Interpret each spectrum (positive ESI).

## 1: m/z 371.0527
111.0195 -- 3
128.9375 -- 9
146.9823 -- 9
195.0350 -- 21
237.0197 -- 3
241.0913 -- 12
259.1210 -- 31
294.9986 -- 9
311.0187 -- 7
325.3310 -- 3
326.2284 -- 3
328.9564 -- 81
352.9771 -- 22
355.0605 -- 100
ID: Likely metal adduct ion. This scan alone may not settle the call. Confidence 0.76. Retention 43.6 min.

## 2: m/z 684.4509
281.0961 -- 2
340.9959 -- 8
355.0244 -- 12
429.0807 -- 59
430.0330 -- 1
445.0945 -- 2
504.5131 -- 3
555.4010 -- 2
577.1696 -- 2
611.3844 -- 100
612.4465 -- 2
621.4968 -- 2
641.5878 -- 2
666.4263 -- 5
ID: Likely siloxane background ion. This scan alone may not settle the call. Confidence 0.93. Retention 42.9 min.

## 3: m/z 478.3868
95.0855 -- 28 "C7H11+"
100.1117 -- 94 "C6H14N+"
123.0799 -- 37 "C8H11O+"
149.0220 -- 50 "C8H5O3+"
184.0723 -- 27 "C9H12O4+•"
318.8007 -- 24
322.9132 -- 24
345.1480 -- 19
360.8391 -- 31
419.8523 -- 100
460.3345 -- 31
ID: Tentative composition C29H52NO4+. This scan alone may not settle the call. Confidence 0.74. Retention 42.4 min.

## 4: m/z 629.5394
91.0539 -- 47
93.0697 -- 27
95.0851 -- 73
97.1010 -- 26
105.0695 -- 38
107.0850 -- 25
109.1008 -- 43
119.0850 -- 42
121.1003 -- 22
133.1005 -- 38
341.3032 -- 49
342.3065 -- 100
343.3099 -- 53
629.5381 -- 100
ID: Fragments with one fitting formula: 133.1005 C10H13+, 121.1003 C9H13+, 119.0850 C9H11+, 109.1008 C8H13+, 107.0850 C8H11+, 105.0695 C8H9+, 97.1010 C7H13+, 95.0851 C7H11+, 93.0697 C7H9+, 91.0539 C7H7+. Commonly read as 91.0539 (benzyl or tropylium), though other structures fit. No confident formula. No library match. Retention 43.7 min.

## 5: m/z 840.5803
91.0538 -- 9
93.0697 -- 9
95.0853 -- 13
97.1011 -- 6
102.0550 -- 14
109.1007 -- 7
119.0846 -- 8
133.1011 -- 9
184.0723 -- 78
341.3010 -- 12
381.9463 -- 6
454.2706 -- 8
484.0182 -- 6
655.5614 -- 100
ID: Fragments with one fitting formula: 133.1011 C10H13+, 119.0846 C9H11+, 109.1007 C8H13+, 102.0550 C4H8NO2+, 97.1011 C7H13+, 95.0853 C7H11+, 93.0697 C7H9+, 91.0538 C7H7+. No confident formula. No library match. Retention 42.5 min.

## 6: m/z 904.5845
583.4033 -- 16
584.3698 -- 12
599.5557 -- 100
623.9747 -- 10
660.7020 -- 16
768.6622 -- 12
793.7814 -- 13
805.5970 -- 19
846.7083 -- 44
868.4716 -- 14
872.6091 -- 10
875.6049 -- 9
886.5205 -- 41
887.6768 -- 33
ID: A weak lead: PI 38:4, C47H83O13P, [M+NH4]+. Retention 43.5 min.

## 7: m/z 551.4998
123.0639 -- 8 "C4H11O4+"
125.0701 -- 4
137.1227 -- 9
151.1260 -- 5
165.2084 -- 5
221.2253 -- 11 "C16H29+"
239.2356 -- 100 "C16H31O+"
240.2350 -- 3
271.2959 -- 1
297.3668 -- 2
313.3250 -- 2
350.3557 -- 7
351.3333 -- 11
533.6051 -- 3
ID: Tentative composition C35H67O4+. Confidence 0.84. Retention 43.4 min.

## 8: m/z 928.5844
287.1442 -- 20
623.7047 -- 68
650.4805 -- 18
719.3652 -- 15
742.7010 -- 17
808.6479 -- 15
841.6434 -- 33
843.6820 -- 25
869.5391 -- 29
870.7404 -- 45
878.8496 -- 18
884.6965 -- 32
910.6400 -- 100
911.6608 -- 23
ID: Tentative composition C49H87NO13P+. This ion alone may not settle the call. Much of the strong signal is not assigned to this ion. Retention 42.1 min.

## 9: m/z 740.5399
266.2752 -- 2
376.3579 -- 3
377.3359 -- 3
599.6610 -- 10
604.7058 -- 7
639.3868 -- 6
647.4686 -- 23
648.4647 -- 3
677.4751 -- 4
681.6869 -- 5
694.8928 -- 8
695.5212 -- 100 "C37H76O9P+"
696.2644 -- 5
722.6531 -- 10
ID: Tentative composition C38H79NO10P+. Retention 42.4 min.

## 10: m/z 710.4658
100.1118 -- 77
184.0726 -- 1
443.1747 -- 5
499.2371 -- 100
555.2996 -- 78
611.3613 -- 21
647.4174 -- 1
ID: Fragments with one fitting formula: 100.1118 C6H14N+. Tentative formulas, best first: C35H68NO13+ 0.48. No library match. Retention 42.9 min.

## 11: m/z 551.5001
123.1205 -- 8
125.0582 -- 3
137.0357 -- 8
151.0930 -- 4
165.0858 -- 3
221.1655 -- 12
239.1628 -- 100 "C14H23O3+"
240.1146 -- 2
295.2168 -- 4
297.2037 -- 2
469.4089 -- 2
495.3788 -- 3
533.5589 -- 2
534.3716 -- 2
ID: Composition C35H67O4+; not identified further. Likely class: Glycerolipids. This scan alone may not settle the call. Confidence 0.98. Retention 42.4 min.

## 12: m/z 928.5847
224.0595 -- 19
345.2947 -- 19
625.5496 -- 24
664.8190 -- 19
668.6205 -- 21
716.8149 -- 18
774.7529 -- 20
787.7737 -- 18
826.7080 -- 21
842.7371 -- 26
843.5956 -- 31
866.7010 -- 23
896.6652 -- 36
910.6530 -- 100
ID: Tentative composition C49H87NO13P+. Much of the strong signal is not assigned to this ion. Retention 43.2 min.

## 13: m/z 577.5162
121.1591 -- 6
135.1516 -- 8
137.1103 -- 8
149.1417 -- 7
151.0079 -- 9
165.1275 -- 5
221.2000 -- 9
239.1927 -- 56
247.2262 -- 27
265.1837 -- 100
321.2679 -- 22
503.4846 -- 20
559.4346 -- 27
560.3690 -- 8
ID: Composition C37H69O4+; not identified further. This scan alone may not settle the call. Much of the strong signal is not assigned to this ion. Retention 43.0 min.

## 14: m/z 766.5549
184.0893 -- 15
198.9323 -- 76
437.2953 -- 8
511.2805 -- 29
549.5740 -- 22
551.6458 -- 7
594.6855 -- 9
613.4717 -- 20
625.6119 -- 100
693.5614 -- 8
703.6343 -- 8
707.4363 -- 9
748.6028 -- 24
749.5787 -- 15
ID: Tentative composition C40H81NO10P+. Much of the strong signal is not assigned to this ion. Retention 43.3 min.

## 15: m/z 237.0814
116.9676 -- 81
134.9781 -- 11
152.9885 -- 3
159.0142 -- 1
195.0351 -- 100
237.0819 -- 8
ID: Likely calcium adduct ion: CaC8H21O3S+. Confidence 0.93. Retention 42.7 min.

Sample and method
Sample origin: Mus musculus
MS platform: LTQ Orbitrap Velos Pro
Method: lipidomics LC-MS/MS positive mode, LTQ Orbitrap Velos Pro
Material: lung
Time: 2 days
Dataset: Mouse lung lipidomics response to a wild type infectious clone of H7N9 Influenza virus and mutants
